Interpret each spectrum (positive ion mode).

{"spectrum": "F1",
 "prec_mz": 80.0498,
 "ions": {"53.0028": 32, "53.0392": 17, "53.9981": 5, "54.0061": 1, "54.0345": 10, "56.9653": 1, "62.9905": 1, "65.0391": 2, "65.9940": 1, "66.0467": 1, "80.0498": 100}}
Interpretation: Losses from the precursor: HCN to 53.0392. By mass alone: 65.0391 C5H5+. RT 821 s. Energy setting: 30.

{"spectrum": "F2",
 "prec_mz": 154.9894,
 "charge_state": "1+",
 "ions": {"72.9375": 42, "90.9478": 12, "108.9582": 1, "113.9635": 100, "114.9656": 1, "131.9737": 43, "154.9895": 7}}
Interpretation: Likely inorganic or metal-containing ion. (p = 0.80). RT 821 s. Energy setting: 30.

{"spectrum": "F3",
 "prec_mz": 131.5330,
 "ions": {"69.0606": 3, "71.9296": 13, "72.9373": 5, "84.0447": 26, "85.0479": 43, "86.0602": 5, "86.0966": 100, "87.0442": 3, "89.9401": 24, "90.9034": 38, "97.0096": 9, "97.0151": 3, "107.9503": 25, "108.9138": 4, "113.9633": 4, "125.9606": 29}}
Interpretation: Unknown. The spectrum may be mixed. RT 822 s. Energy setting: 30.

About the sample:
Sample origin: Homo sapiens
This injection: method: positive mode, HSS T3 reversed phase; treatment: nicotinamide 10 mM for 6 h, then pyruvate deprivation; time: 72 h pyruvate deprivation; material: colorectal cancer cells; genotype: SIRT3 knockdown (shSIRT3); strain: RKO
Study: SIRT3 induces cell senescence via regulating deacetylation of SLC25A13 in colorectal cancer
